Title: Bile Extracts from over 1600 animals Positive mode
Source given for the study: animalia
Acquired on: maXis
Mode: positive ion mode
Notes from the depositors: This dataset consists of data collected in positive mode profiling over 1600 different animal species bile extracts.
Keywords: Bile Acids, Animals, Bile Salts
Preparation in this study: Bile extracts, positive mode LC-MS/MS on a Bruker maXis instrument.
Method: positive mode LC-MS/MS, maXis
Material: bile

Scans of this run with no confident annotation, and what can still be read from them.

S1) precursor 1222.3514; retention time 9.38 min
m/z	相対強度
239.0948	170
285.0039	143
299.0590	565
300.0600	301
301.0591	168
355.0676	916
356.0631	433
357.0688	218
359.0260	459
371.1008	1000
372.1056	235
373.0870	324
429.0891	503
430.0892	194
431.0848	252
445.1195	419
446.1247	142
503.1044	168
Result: Reads as siloxane background ion. Confidence 0.95.

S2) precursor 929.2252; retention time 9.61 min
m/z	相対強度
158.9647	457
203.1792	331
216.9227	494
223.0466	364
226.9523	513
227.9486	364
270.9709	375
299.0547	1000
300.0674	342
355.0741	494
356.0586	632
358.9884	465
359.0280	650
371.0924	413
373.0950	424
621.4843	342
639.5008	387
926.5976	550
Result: Reads as siloxane background ion. This scan alone may not settle the call. Confidence 0.93.

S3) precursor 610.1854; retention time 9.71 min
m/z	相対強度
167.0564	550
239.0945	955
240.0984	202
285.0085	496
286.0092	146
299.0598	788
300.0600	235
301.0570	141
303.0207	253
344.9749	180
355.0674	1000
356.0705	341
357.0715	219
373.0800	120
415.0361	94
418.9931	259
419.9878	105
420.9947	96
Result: Reads as siloxane background ion. Confidence 0.95.

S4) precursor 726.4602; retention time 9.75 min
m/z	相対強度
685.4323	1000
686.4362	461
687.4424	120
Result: Ranked ion formulas (unconfirmed): C35H68NO14+ (95% of fragment height). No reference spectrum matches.

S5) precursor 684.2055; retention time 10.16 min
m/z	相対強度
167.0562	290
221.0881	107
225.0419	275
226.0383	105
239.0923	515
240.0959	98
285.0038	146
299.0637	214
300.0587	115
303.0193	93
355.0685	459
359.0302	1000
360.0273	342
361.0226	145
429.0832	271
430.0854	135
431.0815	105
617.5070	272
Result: Reads as siloxane background ion. Confidence 0.95.

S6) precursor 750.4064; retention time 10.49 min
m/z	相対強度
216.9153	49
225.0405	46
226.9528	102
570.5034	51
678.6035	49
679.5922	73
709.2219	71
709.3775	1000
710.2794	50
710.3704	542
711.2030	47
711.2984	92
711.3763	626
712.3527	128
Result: Ranked ion formulas (unconfirmed): C39H60NO13+ (60% of fragment height). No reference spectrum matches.

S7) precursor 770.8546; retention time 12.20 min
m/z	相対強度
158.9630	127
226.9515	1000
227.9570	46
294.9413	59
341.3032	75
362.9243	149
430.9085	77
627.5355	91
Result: Reads as salt cluster ion (C11H7O18F6Na10+). Confidence 0.90.

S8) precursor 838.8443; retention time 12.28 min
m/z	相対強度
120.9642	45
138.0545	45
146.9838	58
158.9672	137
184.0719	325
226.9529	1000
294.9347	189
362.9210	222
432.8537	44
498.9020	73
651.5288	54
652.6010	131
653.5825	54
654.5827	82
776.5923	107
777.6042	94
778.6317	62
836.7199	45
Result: Reads as salt cluster ion (C12H8O20F6Na11+). This scan alone may not settle the call. Confidence 0.88.
